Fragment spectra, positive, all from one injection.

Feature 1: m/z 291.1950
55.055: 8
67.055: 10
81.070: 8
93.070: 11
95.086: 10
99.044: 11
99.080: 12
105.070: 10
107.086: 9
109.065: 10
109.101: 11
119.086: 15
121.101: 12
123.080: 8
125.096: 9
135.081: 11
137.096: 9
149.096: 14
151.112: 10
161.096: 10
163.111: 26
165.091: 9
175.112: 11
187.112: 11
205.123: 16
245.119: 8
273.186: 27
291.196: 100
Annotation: The ion is C18H27O3+. Estimated probability 1.00. Retention time: 219 s.
Assigned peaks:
  m/z 291.196 precursor
  m/z 205.123 C13H17O2+ loss of C5H10O
  m/z 187.112 C13H15O+
  m/z 175.112 C12H15O+
  m/z 165.091 C10H13O2+
  m/z 163.111 C11H15O+
  m/z 161.096 C11H13O+
  m/z 151.112 C10H15O+
  m/z 149.096 C10H13O+
  m/z 137.096 C9H13O+
  m/z 135.081 C9H11O+
  m/z 125.096 C8H13O+
  m/z 123.080 C8H11O+
  m/z 121.101 C9H13+
  m/z 119.086 C9H11+
  m/z 109.101 C8H13+
  m/z 109.065 C7H9O+
  m/z 107.086 C8H11+
  m/z 105.070 C8H9+
  m/z 99.080 C6H11O+
  m/z 99.044 C5H7O2+
  m/z 95.086 C7H11+
  m/z 93.070 C7H9+
  m/z 81.070 C6H9+
  m/z 67.055 C5H7+
  m/z 55.055 C4H7+

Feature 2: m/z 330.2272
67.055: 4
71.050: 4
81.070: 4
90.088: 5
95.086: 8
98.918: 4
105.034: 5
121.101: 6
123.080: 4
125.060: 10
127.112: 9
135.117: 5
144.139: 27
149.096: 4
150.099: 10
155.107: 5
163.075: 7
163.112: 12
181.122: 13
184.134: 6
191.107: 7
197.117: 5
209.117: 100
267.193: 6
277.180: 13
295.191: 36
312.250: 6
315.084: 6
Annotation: The ion is C17H32NO5+. A better scan would help confirm this. Estimated probability 0.96. Retention time: 219 s.
Assigned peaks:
  m/z 295.191 C17H27O4+ loss of H2O + NH3
  m/z 277.180 C17H25O3+ loss of 2 H2O + NH3
  m/z 197.117 C11H17O3+
  m/z 184.134 C10H18NO2+
  m/z 181.122 C11H17O2+
  m/z 163.112 C11H15O+
  m/z 163.075 C10H11O2+
  m/z 155.107 C9H15O2+
  m/z 149.096 C10H13O+
  m/z 135.117 C10H15+
  m/z 127.112 C8H15O+
  m/z 125.060 C7H9O2+
  m/z 123.080 C8H11O+
  m/z 121.101 C9H13+
  m/z 105.034 C7H5O+
  m/z 95.086 C7H11+
  m/z 81.070 C6H9+
  m/z 71.050 C4H7O+

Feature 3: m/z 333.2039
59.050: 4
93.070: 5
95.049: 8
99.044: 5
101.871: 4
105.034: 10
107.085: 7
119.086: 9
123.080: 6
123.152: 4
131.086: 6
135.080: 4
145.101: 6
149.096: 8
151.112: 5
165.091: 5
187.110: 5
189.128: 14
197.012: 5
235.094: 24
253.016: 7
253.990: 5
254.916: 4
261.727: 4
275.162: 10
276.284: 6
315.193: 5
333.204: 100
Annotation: Precursor loses H2O to 315.193. By mass alone: 151.112 C10H15O+, 149.096 C10H13O+, 145.101 C11H13+, 135.080 C9H11O+, 131.086 C10H11+, 107.085 C8H11+, 99.044 C5H7O2+, 95.049 C6H7O+, 93.070 C7H9+, 59.050 C3H7O+. No confident formula. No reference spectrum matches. Retention time: 226 s.

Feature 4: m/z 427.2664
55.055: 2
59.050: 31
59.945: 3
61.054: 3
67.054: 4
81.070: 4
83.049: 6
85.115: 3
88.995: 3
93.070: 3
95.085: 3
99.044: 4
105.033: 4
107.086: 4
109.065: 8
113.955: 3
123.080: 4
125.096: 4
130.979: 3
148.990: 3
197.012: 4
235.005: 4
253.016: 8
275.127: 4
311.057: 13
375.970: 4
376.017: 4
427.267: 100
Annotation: By mass alone: 125.096 C8H13O+, 123.080 C8H11O+, 109.065 C7H9O+, 107.086 C8H11+, 105.033 C7H5O+, 99.044 C5H7O2+, 95.085 C7H11+, 93.070 C7H9+, 83.049 C5H7O+, 81.070 C6H9+, 67.054 C5H7+, 59.050 C3H7O+, 55.055 C4H7+. No confident formula. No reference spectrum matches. Retention time: 222 s.

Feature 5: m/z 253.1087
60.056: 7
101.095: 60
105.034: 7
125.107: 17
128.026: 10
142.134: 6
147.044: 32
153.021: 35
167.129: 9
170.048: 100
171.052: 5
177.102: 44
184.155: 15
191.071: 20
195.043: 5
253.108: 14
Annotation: By mass alone: 125.107 C7H13N2+. Candidate ion formulas, none certain: C14H13N4O+, score 0.33. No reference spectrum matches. Retention time: 224 s.

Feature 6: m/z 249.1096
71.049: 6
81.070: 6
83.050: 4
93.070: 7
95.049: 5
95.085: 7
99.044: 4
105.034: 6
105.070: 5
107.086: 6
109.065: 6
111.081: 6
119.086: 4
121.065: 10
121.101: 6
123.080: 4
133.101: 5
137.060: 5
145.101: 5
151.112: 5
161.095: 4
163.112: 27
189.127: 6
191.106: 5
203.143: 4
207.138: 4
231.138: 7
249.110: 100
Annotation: Likely formula C12H18O4 ([M+Na]+, ion C12H18NaO4+). This ion alone may not settle the call. Estimated probability 0.75. Retention time: 225 s.
Assigned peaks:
  m/z 249.110 precursor
  m/z 191.106 C12H15O2+ loss of H3NaO2
  m/z 163.112 C11H15O+ loss of CH3NaO3
  m/z 161.095 C11H13O+ loss of CH5NaO3
  m/z 151.112 C10H15O+ loss of C2H3NaO3
  m/z 145.101 C11H13+
  m/z 137.060 C8H9O2+
  m/z 133.101 C10H13+
  m/z 123.080 C8H11O+
  m/z 121.101 C9H13+
  m/z 121.065 C8H9O+
  m/z 119.086 C9H11+
  m/z 111.081 C7H11O+
  m/z 109.065 C7H9O+
  m/z 107.086 C8H11+
  m/z 105.070 C8H9+
  m/z 105.034 C7H5O+
  m/z 99.044 C5H7O2+
  m/z 95.085 C7H11+
  m/z 95.049 C6H7O+
  m/z 93.070 C7H9+
  m/z 83.050 C5H7O+
  m/z 81.070 C6H9+
  m/z 71.049 C4H7O+

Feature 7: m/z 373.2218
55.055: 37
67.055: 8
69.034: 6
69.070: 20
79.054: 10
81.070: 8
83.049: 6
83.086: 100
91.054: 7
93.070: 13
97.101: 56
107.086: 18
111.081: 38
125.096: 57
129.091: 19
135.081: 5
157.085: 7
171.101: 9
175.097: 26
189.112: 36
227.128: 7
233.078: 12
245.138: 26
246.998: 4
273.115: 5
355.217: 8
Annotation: Best ion formula, uncertain: C19H33O7+. Estimated probability 0.88. Retention time: 220 s.
Assigned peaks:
  m/z 245.138 C12H21O5+
  m/z 227.128 C12H19O4+
  m/z 189.112 C9H17O4+
  m/z 175.097 C8H15O4+
  m/z 171.101 C9H15O3+
  m/z 157.085 C8H13O3+
  m/z 135.081 C9H11O+
  m/z 129.091 C7H13O2+
  m/z 125.096 C8H13O+
  m/z 111.081 C7H11O+
  m/z 107.086 C8H11+
  m/z 97.101 C7H13+
  m/z 93.070 C7H9+
  m/z 91.054 C7H7+
  m/z 83.086 C6H11+
  m/z 83.049 C5H7O+
  m/z 81.070 C6H9+
  m/z 79.054 C6H7+
  m/z 69.070 C5H9+
  m/z 69.034 C4H5O+
  m/z 67.055 C5H7+
  m/z 55.055 C4H7+

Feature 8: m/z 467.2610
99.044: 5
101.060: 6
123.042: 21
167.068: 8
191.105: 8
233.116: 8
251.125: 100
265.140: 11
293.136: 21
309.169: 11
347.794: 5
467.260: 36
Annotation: Best ion formula, uncertain: C23H40NaO8+. Estimated probability 0.70. Retention time: 225 s.
Assigned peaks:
  m/z 467.260 precursor
  m/z 309.169 C17H25O5+
  m/z 293.136 C14H22NaO5+
  m/z 251.125 C12H20NaO4+
  m/z 233.116 C12H18NaO3+
  m/z 191.105 C10H16NaO2+
  m/z 167.068 C7H12NaO3+
  m/z 123.042 C5H8NaO2+
  m/z 101.060 C5H9O2+
  m/z 99.044 C5H7O2+

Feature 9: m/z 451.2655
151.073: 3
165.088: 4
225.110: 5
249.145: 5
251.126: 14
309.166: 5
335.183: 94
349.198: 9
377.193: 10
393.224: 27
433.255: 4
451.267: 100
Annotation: Likely formula C23H40O7 ([M+Na]+, ion C23H40NaO7+). A better scan would help confirm this. Estimated probability 0.77. Retention time: 223 s.
Assigned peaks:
  m/z 451.267 precursor
  m/z 393.224 C20H34NaO6+ loss of C3H6O
  m/z 377.193 C19H30NaO6+ loss of C4H10O
  m/z 349.198 C18H30NaO5+
  m/z 335.183 C17H28NaO5+
  m/z 309.166 C15H26NaO5+
  m/z 251.126 C12H20NaO4+
  m/z 225.110 C10H18NaO4+

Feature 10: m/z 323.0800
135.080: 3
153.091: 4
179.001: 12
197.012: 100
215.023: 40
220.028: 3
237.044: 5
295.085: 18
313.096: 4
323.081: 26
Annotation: Likely metal adduct ion. Estimated probability 0.71. Retention time: 220 s.

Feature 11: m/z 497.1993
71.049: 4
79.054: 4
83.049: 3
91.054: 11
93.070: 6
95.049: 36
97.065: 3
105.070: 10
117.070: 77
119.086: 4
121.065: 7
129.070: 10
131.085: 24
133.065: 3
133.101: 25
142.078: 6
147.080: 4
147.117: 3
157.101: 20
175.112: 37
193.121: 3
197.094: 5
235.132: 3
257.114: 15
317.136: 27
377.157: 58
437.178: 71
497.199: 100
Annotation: Likely formula C22H34O11 ([M+Na]+, ion C22H34NaO11+). Estimated probability 0.81. Retention time: 232 s.
Assigned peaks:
  m/z 497.199 precursor
  m/z 437.178 C20H30NaO9+ loss of C2H4O2
  m/z 377.157 C18H26NaO7+
  m/z 317.136 C16H22NaO5+
  m/z 257.114 C14H18NaO3+
  m/z 197.094 C12H14NaO+
  m/z 175.112 C12H15O+
  m/z 157.101 C12H13+
  m/z 147.080 C10H11O+
  m/z 133.101 C10H13+
  m/z 133.065 C9H9O+
  m/z 131.085 C10H11+
  m/z 129.070 C10H9+
  m/z 121.065 C8H9O+
  m/z 119.086 C9H11+
  m/z 117.070 C9H9+
  m/z 105.070 C8H9+
  m/z 95.049 C6H7O+
  m/z 93.070 C7H9+
  m/z 91.054 C7H7+
  m/z 79.054 C6H7+
  m/z 71.049 C4H7O+

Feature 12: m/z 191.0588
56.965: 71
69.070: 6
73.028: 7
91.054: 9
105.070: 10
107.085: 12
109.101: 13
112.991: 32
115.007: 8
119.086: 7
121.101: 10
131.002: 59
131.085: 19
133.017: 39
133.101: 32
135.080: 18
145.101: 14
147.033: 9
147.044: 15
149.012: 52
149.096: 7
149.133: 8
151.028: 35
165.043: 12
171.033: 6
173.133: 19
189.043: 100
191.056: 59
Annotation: Reads as calcium adduct ion (CaC6H15O4+). Estimated probability 0.63. Retention time: 226 s.

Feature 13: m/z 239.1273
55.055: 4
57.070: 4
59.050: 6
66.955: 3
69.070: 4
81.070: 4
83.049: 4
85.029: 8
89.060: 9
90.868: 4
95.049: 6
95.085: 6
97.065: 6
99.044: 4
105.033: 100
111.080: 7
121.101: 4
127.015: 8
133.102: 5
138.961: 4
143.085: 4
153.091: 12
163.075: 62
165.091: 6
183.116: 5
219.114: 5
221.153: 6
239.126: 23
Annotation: Likely formula C13H18O4 ([M+H]+, ion C13H19O4+). A better scan would help confirm this. Estimated probability 0.82. Retention time: 218 s.
Assigned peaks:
  m/z 239.126 precursor
  m/z 165.091 C10H13O2+ loss of C3H6O2
  m/z 163.075 C10H11O2+ loss of C3H8O2
  m/z 153.091 C9H13O2+ loss of C4H6O2
  m/z 133.102 C10H13+
  m/z 111.080 C7H11O+
  m/z 105.033 C7H5O+
  m/z 99.044 C5H7O2+
  m/z 97.065 C6H9O+
  m/z 95.085 C7H11+
  m/z 95.049 C6H7O+
  m/z 89.060 C4H9O2+
  m/z 85.029 C4H5O2+
  m/z 81.070 C6H9+
  m/z 69.070 C5H9+
  m/z 59.050 C3H7O+

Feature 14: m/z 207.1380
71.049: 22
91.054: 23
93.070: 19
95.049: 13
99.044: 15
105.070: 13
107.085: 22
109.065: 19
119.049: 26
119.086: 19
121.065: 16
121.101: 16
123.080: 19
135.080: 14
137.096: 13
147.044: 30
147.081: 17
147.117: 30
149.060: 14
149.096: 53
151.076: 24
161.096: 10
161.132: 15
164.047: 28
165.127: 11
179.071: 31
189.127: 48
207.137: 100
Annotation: Likely formula C13H18O2 ([M+H]+, ion C13H19O2+). Estimated probability 0.77. Retention time: 221 s.
Assigned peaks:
  m/z 207.137 precursor
  m/z 189.127 C13H17O+ loss of H2O
  m/z 165.127 C11H17O+ loss of C2H2O
  m/z 161.132 C12H17+ loss of CH2O2
  m/z 161.096 C11H13O+ loss of C2H6O
  m/z 151.076 C9H11O2+ loss of C4H8
  m/z 149.096 C10H13O+ loss of C3H6O
  m/z 149.060 C9H9O2+ loss of C4H10
  m/z 147.117 C11H15+ loss of C2H4O2
  m/z 147.081 C10H11O+ loss of C3H8O
  m/z 137.096 C9H13O+ loss of C4H6O
  m/z 135.080 C9H11O+ loss of C4H8O
  m/z 123.080 C8H11O+ loss of C5H8O
  m/z 121.101 C9H13+ loss of C4H6O2
  m/z 121.065 C8H9O+ loss of C5H10O
  m/z 119.086 C9H11+ loss of C4H8O2
  m/z 119.049 C8H7O+ loss of C5H12O
  m/z 109.065 C7H9O+ loss of C6H10O
  m/z 107.085 C8H11+
  m/z 105.070 C8H9+
  m/z 99.044 C5H7O2+
  m/z 95.049 C6H7O+
  m/z 93.070 C7H9+
  m/z 91.054 C7H7+
  m/z 71.049 C4H7O+
Structure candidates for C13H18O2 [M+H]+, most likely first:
  4-Oxo-b-ionone, CC(=O)C=CC1=C(C)C(=O)CCC1(C)C, p=0.07
  CC1=CCC2(O1)C(C)=CC(=O)CC2(C)C, p=0.06
  3,5,5-trimethyl-4-[(E)-3-oxobut-1-enyl]cyclohex-3-en-1-one, CC(=O)C=CC1=C(C)CC(=O)CC1(C)C, p=0.05
  none of these, p=0.82

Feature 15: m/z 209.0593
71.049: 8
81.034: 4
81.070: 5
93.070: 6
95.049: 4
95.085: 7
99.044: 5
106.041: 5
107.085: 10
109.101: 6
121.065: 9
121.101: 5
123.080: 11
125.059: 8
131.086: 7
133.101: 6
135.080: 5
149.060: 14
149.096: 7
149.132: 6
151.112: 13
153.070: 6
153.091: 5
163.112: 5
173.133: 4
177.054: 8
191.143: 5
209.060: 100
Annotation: By mass alone: 135.080 C9H11O+, 131.086 C10H11+, 121.065 C8H9O+, 99.044 C5H7O2+, 95.085 C7H11+, 95.049 C6H7O+, 81.070 C6H9+, 81.034 C5H5O+, 71.049 C4H7O+. No confident formula. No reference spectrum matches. Retention time: 227 s.

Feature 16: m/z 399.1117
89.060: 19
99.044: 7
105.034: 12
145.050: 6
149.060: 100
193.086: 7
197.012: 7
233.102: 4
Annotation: By mass alone: 145.050 C6H9O4+, 99.044 C5H7O2+, 89.060 C4H9O2+. Commonly read as 89.060 (polyethylene glycol unit), though other structures fit. No confident formula. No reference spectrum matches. Retention time: 220 s.

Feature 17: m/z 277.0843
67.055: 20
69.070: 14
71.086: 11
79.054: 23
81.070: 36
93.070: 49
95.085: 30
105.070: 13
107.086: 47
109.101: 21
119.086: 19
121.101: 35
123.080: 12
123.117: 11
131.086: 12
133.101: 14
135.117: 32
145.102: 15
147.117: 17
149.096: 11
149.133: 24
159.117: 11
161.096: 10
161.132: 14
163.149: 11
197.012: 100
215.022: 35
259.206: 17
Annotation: By mass alone: 149.096 C10H13O+, 135.117 C10H15+, 133.101 C10H13+, 131.086 C10H11+, 123.117 C9H15+, 123.080 C8H11O+, 121.101 C9H13+, 119.086 C9H11+, 109.101 C8H13+, 107.086 C8H11+, 105.070 C8H9+, 95.085 C7H11+, 93.070 C7H9+, 81.070 C6H9+, 79.054 C6H7+, 71.086 C5H11+, 69.070 C5H9+, 67.055 C5H7+. No confident formula. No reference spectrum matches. Retention time: 227 s.

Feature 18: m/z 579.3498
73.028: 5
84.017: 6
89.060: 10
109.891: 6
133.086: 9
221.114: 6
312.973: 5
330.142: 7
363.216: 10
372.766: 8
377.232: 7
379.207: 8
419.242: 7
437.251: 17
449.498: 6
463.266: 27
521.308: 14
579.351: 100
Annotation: By mass alone: 89.060 C4H9O2+, 73.028 C3H5O2+. Commonly read as 89.060 (polyethylene glycol unit), though other structures fit. No confident formula. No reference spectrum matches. Retention time: 232 s.

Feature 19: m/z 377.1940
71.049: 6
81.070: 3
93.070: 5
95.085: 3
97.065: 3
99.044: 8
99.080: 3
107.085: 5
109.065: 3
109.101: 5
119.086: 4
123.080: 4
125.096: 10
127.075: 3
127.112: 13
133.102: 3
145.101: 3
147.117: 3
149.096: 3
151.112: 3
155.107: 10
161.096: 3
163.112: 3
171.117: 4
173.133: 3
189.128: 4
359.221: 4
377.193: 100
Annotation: Tentatively CC(=O)OC1C(O)C(C)(O)C(C=CC(=O)O)C2(C)CCCC(C)(C)C12 or a related isomer (C19H30O6, [M+Na]+). A better scan would help confirm this. Estimated probability 0.53. Retention time: 230 s.
Assigned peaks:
  m/z 377.193 precursor
  m/z 189.128 C13H17O+
  m/z 173.133 C13H17+
  m/z 171.117 C13H15+
  m/z 163.112 C11H15O+
  m/z 161.096 C11H13O+
  m/z 155.107 C9H15O2+
  m/z 151.112 C10H15O+
  m/z 149.096 C10H13O+
  m/z 147.117 C11H15+
  m/z 145.101 C11H13+
  m/z 133.102 C10H13+
  m/z 127.112 C8H15O+
  m/z 127.075 C7H11O2+
  m/z 125.096 C8H13O+
  m/z 123.080 C8H11O+
  m/z 119.086 C9H11+
  m/z 109.101 C8H13+
  m/z 109.065 C7H9O+
  m/z 107.085 C8H11+
  m/z 99.080 C6H11O+
  m/z 99.044 C5H7O2+
  m/z 97.065 C6H9O+
  m/z 95.085 C7H11+
  m/z 93.070 C7H9+
  m/z 81.070 C6H9+
  m/z 71.049 C4H7O+
Structure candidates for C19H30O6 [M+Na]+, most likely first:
  CC(=O)OC1C(O)C(C)(O)C(C=CC(=O)O)C2(C)CCCC(C)(C)C12, p=0.30
  none of these, p=0.70

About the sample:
Source: Homo sapiens
Mass spectrometer: Q Exactive
Study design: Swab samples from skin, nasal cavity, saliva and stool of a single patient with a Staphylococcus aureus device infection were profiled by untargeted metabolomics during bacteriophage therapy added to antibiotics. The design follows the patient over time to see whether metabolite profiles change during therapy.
Extract: ethanol-water (1:1)
Material: nasal cavity swab
Method: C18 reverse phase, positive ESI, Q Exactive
Time: day 22
Clinical group: Staphylococcus aureus device infection
Treatment: bacteriophage therapy with antibiotics
Project: Bacteriophage
Repository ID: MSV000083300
